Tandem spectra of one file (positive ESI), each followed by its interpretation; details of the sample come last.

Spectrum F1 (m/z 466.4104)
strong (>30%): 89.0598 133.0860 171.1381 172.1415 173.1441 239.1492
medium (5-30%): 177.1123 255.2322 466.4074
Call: Ion C25H56NO6+, likely [M+NH4]+ of C25H52O6; structure open. Class: Organooxygen compounds. A better scan would help confirm this. (p = 0.90). Retention 11.1 min.
Candidates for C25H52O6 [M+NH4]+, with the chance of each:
  CCCCCCCCCCCCOCCOCCOCC(C)OCC(C)OCC(C)O (in silico) (0.09)
  CCCCCCCCCCCCOCC(C)OCC(C)OCC(C)OCCOCCO (0.05)
  none of these (0.86)
Annotated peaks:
  171.1381 = C10H19O2+
  239.1492 = C10H23O6+
  255.2322 = C16H31O2+
  466.4074 = C25H56NO6+ precursor

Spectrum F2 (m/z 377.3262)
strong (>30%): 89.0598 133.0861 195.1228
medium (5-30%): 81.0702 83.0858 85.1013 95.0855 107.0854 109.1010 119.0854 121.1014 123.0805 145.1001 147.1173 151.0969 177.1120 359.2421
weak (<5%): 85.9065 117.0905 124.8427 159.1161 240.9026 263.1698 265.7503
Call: [M+H]+ of C21H44O5; a weak lead is 2-[2-[2-(2-tridecoxyethoxy)ethoxy]ethoxy]ethanol, CCCCCCCCCCCCCOCCOCCOCCOCCO or something close to it. Class: Organooxygen compounds. (p = 0.60). Retention 11.2 min.
Candidates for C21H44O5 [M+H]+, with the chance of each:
  2-[2-[2-(2-tridecoxyethoxy)ethoxy]ethoxy]ethanol, CCCCCCCCCCCCCOCCOCCOCCOCCO (0.60)
  none of these (0.40)
Annotated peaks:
  81.0702 = C6H9+
  83.0858 = C6H11+
  85.1013 = C6H13+
  95.0855 = C7H11+
  107.0854 = C8H11+
  109.1010 = C8H13+
  117.0905 = C6H13O2+
  119.0854 = C9H11+
  121.1014 = C9H13+
  123.0805 = C8H11O+
  147.1173 = C11H15+
  151.0969 = C6H15O4+
  159.1161 = C12H15+
  195.1228 = C8H19O5+

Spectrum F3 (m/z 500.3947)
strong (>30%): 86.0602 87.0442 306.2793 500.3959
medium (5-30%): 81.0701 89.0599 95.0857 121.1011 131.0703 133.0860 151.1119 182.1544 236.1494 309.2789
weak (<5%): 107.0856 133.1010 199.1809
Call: Ion formula C28H54NO6+; adduct and structure open. A better scan would help confirm this. (p = 0.98). Retention 11.2 min.
Annotated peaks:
  81.0701 = C6H9+
  87.0442 = C4H7O2+
  95.0857 = C7H11+
  107.0856 = C8H11+
  121.1011 = C9H13+
  131.0703 = C6H11O3+
  133.1010 = C10H13+
  151.1119 = C10H15O+
  182.1544 = C11H20NO+
  236.1494 = C10H22NO5+
  306.2793 = C20H36NO+
  309.2789 = C20H37O2+
  500.3959 = C28H54NO6+ precursor

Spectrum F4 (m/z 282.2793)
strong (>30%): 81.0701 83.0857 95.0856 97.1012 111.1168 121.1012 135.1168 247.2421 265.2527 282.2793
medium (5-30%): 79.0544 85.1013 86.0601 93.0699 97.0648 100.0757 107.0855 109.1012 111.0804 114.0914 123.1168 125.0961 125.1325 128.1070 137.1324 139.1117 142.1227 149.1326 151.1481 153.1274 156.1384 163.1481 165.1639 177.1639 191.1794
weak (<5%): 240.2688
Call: Tentatively the lipid FA 18:1 amide (C18H35NO, [M+H]+). (p = 0.64). Retention 11.3 min.
Annotated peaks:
  79.0544 = C6H7+
  81.0701 = C6H9+
  83.0857 = C6H11+
  85.1013 = C6H13+
  86.0601 = C4H8NO+
  93.0699 = C7H9+
  95.0856 = C7H11+
  97.0648 = C6H9O+
  97.1012 = C7H13+
  100.0757 = C5H10NO+
  107.0855 = C8H11+
  109.1012 = C8H13+
  111.0804 = C7H11O+
  111.1168 = C8H15+
  114.0914 = C6H12NO+
  121.1012 = C9H13+
  123.1168 = C9H15+
  125.0961 = C8H13O+
  125.1325 = C9H17+
  128.1070 = C7H14NO+
  135.1168 = C10H15+
  137.1324 = C10H17+
  139.1117 = C9H15O+
  142.1227 = C8H16NO+
  149.1326 = C11H17+
  151.1481 = C11H19+
  153.1274 = C10H17O+
  156.1384 = C9H18NO+
  165.1639 = C12H21+
  240.2688 = C16H34N+ loss of C2H2O
  247.2421 = C18H31+ loss of H2O + NH3
  265.2527 = C18H33O+ loss of NH3
  282.2793 = C18H36NO+ precursor

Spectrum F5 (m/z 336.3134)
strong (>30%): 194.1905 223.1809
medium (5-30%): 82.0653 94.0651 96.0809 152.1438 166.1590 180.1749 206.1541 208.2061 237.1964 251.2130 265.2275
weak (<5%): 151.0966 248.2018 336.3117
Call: Small ions: 96.0809 C6H10N+, 94.0651 C6H8N+, 82.0653 C5H8N+. Retention 11.3 min.

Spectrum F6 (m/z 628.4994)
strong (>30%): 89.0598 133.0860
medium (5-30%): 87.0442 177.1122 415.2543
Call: [M+NH4]+ of C32H66O10; a weak lead is CCCCCCCCCCCCCCOCCOCCOCCOCCOCCOCCOCCOCCOCCO or something close to it. Class: Organooxygen compounds. (p = 0.66). Retention 11.3 min.
Candidates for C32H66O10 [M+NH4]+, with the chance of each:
  CCCCCCCCCCCCCCOCCOCCOCCOCCOCCOCCOCCOCCOCCO (0.66)
  none of these (0.34)
Annotated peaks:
  87.0442 = C4H7O2+
  89.0598 = C4H9O2+
  133.0860 = C6H13O3+
  177.1122 = C8H17O4+
  415.2543 = C18H39O10+

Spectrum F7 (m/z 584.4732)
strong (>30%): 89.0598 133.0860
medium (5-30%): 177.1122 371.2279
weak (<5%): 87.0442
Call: [M+NH4]+ of C30H62O9; a weak lead is CCCCCCCCCCCCCCOCCOCCOCCOCCOCCOCCOCCOCCO or something close to it. Class: Organooxygen compounds. (p = 0.60). Retention 11.3 min.
Candidates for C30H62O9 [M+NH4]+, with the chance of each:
  CCCCCCCCCCCCCCOCCOCCOCCOCCOCCOCCOCCOCCO (0.60)
  none of these (0.40)
Annotated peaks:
  87.0442 = C4H7O2+
  89.0598 = C4H9O2+
  133.0860 = C6H13O3+
  177.1122 = C8H17O4+
  371.2279 = C16H35O9+

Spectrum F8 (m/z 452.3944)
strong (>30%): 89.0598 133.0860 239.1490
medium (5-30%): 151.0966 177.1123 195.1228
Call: [M+NH4]+ of C24H50O6; probably CCCCCCCCCCCCCCOCCOCCOCCOCCOCCO or a near isomer. Class: Organooxygen compounds. (p = 0.75). Retention 11.3 min.
Candidates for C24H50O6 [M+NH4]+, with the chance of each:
  CCCCCCCCCCCCCCOCCOCCOCCOCCOCCO (0.75)
  none of these (0.25)
Annotated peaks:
  151.0966 = C6H15O4+
  195.1228 = C8H19O5+
  239.1490 = C10H23O6+

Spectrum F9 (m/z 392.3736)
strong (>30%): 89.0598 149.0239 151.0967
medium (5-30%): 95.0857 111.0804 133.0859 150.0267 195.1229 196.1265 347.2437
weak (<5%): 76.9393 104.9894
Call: [M+NH4]+ of C22H46O4; a weak lead is 2-[2-(2-hexadecoxyethoxy)ethoxy]ethanol, CCCCCCCCCCCCCCCCOCCOCCOCCO or something close to it. (p = 0.52). Retention 11.4 min.
Candidates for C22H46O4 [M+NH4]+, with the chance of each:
  2-[2-(2-hexadecoxyethoxy)ethoxy]ethanol, CCCCCCCCCCCCCCCCOCCOCCOCCO (0.52)
  none of these (0.48)
Annotated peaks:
  95.0857 = C7H11+
  111.0804 = C7H11O+
  151.0967 = C6H15O4+

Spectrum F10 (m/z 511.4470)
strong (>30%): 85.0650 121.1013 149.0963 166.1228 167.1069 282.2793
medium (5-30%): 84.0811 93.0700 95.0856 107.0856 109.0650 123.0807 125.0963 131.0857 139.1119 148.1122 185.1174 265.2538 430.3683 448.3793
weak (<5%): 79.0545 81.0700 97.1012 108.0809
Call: Best ion formula, uncertain: C30H59N2O4+. (p = 0.65). Retention 11.4 min.
Annotated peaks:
  79.0545 = C6H7+
  81.0700 = C6H9+
  84.0811 = C5H10N+
  85.0650 = C5H9O+
  93.0700 = C7H9+
  95.0856 = C7H11+
  97.1012 = C7H13+
  107.0856 = C8H11+
  108.0809 = C7H10N+
  109.0650 = C7H9O+
  121.1013 = C9H13+
  123.0807 = C8H11O+
  125.0963 = C8H13O+
  131.0857 = C10H11+
  139.1119 = C9H15O+
  148.1122 = C10H14N+
  149.0963 = C10H13O+
  166.1228 = C10H16NO+
  167.1069 = C10H15O2+
  185.1174 = C10H17O3+
  282.2793 = C18H36NO+
  430.3683 = C28H48NO2+ loss of C2H11NO2
  448.3793 = C28H50NO3+ loss of C2H9NO

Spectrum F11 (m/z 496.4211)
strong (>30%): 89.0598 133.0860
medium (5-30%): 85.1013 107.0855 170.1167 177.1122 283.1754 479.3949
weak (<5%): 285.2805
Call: Ion C26H58NO7+, likely [M+NH4]+ of C26H54O7; structure open. (p = 0.88). Retention 11.4 min.
Candidates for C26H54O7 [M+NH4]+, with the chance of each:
  3,6,9,12,15,18-Hexaoxadotriacontan-1-ol, CCCCCCCCCCCCCCOCCOCCOCCOCCOCCOCCO (0.30)
  CCCCCCCCCCCCC(C)OCCOCCOCCOCCOCCOCCO (in silico) (0.07)
  none of these (0.63)
Annotated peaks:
  85.1013 = C6H13+
  107.0855 = C8H11+
  170.1167 = C9H16NO2+
  283.1754 = C12H27O7+
  479.3949 = C26H55O7+ loss of NH3

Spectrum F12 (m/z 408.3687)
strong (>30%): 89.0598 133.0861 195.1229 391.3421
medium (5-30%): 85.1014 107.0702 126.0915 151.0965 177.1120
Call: [M+NH4]+ of C22H46O5; a weak lead is 2-[2-[2-(2-tetradecoxyethoxy)ethoxy]ethoxy]ethanol, CCCCCCCCCCCCCCOCCOCCOCCOCCO or something close to it. Class: Organooxygen compounds. (p = 0.68). Retention 11.5 min.
Candidates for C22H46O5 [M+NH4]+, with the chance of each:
  2-[2-[2-(2-tetradecoxyethoxy)ethoxy]ethoxy]ethanol, CCCCCCCCCCCCCCOCCOCCOCCOCCO (0.68)
  none of these (0.32)
Annotated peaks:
  85.1014 = C6H13+
  107.0702 = C4H11O3+
  151.0965 = C6H15O4+
  195.1229 = C8H19O5+
  391.3421 = C22H47O5+ loss of NH3

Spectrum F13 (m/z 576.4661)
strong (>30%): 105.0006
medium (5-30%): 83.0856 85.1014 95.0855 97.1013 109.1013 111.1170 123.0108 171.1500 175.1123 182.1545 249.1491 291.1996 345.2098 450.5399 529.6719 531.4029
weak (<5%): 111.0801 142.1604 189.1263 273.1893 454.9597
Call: Ion C32H66NO5S+, likely [M+NH4]+ of C32H62O5S; structure open. Class: Carboxylic acids and derivatives. (p = 0.77). Retention 11.5 min.
Candidates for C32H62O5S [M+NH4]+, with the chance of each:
  CCCCCCCCCCCCCCOC(=O)CCS(=O)CCC(=O)OCCCCCCCCCCCC (in silico) (0.19)
  none of these (0.81)
Annotated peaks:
  83.0856 = C6H11+
  85.1014 = C6H13+
  95.0855 = C7H11+
  97.1013 = C7H13+
  105.0006 = C3H5O2S+
  109.1013 = C8H13+
  111.0801 = C7H11O+
  111.1170 = C8H15+
  123.0108 = C3H7O3S+
  175.1123 = C12H15O+
  182.1545 = C11H20NO+
  249.1491 = C15H21O3+
  273.1893 = C15H29O2S+
  291.1996 = C15H31O3S+

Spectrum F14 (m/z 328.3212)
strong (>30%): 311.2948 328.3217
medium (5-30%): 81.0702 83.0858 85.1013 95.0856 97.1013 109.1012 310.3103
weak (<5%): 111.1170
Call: [M+H]+ of C20H41NO2; probably NAE 18:0, CCCCCCCCCCCCCCCCCC(=O)NCCO or a near isomer. Class: Organonitrogen compounds. (p = 0.82). Retention 11.5 min.
Candidates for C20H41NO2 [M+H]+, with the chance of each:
  NAE 18:0, CCCCCCCCCCCCCCCCCC(=O)NCCO (0.82)
  none of these (0.18)
Annotated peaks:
  81.0702 = C6H9+
  83.0858 = C6H11+
  85.1013 = C6H13+
  95.0856 = C7H11+
  97.1013 = C7H13+
  109.1012 = C8H13+
  111.1170 = C8H15+
  310.3103 = C20H40NO+ loss of H2O
  311.2948 = C20H39O2+ loss of NH3
  328.3217 = C20H42NO2+ precursor

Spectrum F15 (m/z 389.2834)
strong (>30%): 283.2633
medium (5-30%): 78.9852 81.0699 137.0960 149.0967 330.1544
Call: Small ions: 137.0960 C9H13O+, 81.0699 C6H9+. Tentative formulas, best first: C20H41N2O3S+ 0.34. Retention 11.5 min.

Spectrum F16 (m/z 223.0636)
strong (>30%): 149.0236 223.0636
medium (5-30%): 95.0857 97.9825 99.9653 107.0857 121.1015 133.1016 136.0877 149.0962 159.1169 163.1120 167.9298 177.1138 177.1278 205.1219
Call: Small ions: 107.0857 C8H11+, 95.0857 C7H11+. Retention 11.6 min.

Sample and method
Source given for the study: environmental samples
Mass spectrometer: Q Exactive
Study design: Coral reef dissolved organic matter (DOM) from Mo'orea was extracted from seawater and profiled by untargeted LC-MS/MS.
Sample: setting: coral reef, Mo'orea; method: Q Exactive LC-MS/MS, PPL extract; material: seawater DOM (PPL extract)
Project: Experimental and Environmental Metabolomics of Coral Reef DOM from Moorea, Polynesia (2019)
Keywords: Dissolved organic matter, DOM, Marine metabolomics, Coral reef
